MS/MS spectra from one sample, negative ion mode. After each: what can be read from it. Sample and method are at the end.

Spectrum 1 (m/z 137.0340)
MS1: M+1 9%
67.0046 [129] / 93.0441 [999] "C5H5N2- loss of CO2" / 94.0904 [139]
Result: Best ion formula, uncertain: C6H5N2O2-. RT = 3.8 min Energy setting: 30.
Possible structures for C6H6N2O2 [M-H]- (probability): 6-aminonicotinic acid, Nc1ccc(C(=O)O)cn1 (0.10); not listed (0.90)

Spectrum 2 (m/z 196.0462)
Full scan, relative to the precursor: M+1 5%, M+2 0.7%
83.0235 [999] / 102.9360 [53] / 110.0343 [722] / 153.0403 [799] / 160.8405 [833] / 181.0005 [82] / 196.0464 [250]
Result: Mass differences fit HNCO to 153.0403. Formula: undetermined. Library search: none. RT = 3.6 min Energy setting: 30.

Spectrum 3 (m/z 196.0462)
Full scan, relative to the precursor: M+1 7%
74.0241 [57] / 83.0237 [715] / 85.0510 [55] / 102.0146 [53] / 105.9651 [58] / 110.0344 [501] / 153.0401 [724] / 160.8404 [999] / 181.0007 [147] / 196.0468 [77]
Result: Mass differences fit HNCO to 153.0401. Formula: undetermined. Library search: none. RT = 3.7 min Energy setting: 30.

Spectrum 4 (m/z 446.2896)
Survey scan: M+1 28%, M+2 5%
74.0231 [502] "C2H4NO2-" / 402.2994 [24] "C25H40NO3- loss of CO2" / 446.2894 [999] "precursor"
Result: Best ion formula, uncertain: C26H40NO5-. RT = 3.7 min Energy setting: 30.
Possible structures for C26H41NO5 [M-H]- (probability): 7-oxo-glycolithocholate, CC(CCC(=O)NCC(=O)O)C1CCC2C3C(=O)CC4CC(O)CCC4(C)C3CCC12C (0.21); CC(CCC(=O)NCC(=O)O)C1CCC2C3CCC4CC(=O)CCC4(C)C3CC(O)C12C (in silico) (0.04); not listed (0.75)

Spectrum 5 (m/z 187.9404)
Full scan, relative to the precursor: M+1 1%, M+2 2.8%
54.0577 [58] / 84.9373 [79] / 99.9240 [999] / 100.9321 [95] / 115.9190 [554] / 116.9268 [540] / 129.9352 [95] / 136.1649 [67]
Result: Reads as inorganic or metal-containing ion. RT = 3.9 min Energy setting: 30.

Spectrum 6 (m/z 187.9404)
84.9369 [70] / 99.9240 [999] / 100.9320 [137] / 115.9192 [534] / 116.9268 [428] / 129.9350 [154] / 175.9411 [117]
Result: Reads as inorganic or metal-containing ion. RT = 3.8 min Energy setting: 30.

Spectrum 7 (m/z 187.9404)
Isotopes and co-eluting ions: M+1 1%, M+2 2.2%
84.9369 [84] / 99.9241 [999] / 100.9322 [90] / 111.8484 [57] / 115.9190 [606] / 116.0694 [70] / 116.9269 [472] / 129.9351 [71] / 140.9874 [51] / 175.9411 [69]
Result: Reads as inorganic or metal-containing ion. RT = 3.6 min Energy setting: 30.

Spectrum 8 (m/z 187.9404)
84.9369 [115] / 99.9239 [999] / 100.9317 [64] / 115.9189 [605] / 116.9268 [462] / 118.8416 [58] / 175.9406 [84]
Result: Reads as inorganic or metal-containing ion. RT = 3.7 min Energy setting: 30.

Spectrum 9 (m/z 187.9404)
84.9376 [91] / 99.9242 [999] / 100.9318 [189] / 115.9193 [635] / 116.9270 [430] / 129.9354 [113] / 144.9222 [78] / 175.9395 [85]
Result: Reads as inorganic or metal-containing ion. RT = 3.7 min Energy setting: 30.

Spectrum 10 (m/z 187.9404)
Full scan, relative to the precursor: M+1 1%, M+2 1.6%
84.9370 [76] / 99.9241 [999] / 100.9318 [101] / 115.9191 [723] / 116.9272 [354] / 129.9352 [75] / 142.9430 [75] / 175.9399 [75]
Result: Reads as inorganic or metal-containing ion. RT = 3.8 min Energy setting: 30.

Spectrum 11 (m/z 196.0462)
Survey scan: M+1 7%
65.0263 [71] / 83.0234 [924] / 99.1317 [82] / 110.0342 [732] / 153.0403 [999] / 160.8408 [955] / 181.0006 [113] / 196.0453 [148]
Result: Mass differences fit HNCO to 153.0403. Formula: undetermined. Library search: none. RT = 3.7 min Energy setting: 30.

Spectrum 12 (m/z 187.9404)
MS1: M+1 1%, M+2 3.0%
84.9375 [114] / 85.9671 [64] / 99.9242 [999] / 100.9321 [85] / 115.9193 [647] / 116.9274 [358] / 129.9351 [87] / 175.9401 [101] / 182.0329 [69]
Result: Reads as inorganic or metal-containing ion. RT = 3.9 min Energy setting: 30.

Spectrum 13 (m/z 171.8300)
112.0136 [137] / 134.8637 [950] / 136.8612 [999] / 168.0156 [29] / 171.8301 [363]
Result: Reads as inorganic or metal-containing ion. RT = 4.0 min Energy setting: 30.

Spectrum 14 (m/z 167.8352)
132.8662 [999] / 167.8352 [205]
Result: Reads as inorganic or metal-containing ion. RT = 3.8 min Energy setting: 30.

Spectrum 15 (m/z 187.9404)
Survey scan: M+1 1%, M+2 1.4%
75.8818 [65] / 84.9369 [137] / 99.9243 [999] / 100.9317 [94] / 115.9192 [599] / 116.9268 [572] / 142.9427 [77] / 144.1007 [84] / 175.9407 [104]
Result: Reads as inorganic or metal-containing ion. RT = 3.6 min Energy setting: 30.

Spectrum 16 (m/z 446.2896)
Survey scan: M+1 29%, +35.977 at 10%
74.0231 [460] "C2H4NO2-" / 402.2984 [24] "C25H40NO3- loss of CO2" / 446.2893 [999] "precursor"
Result: Best ion formula, uncertain: C26H40NO5-. RT = 3.8 min Energy setting: 30.
Possible structures for C26H41NO5 [M-H]- (probability): 7-oxo-glycolithocholate, CC(CCC(=O)NCC(=O)O)C1CCC2C3C(=O)CC4CC(O)CCC4(C)C3CCC12C (0.21); CC(CCC(=O)NCC(=O)O)C1CCC2C3CCC4CC(=O)CCC4(C)C3CC(O)C12C (in silico) (0.04); not listed (0.75)

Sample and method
Organism or sample type: Homo sapiens
Acquired on: Thermo Q Exactive Plus Orbitrap
Sample metadata: material: jejunum lumen supernatant; time: time point 20; method: HILIC, negative mode; factor: Time point 20
Title: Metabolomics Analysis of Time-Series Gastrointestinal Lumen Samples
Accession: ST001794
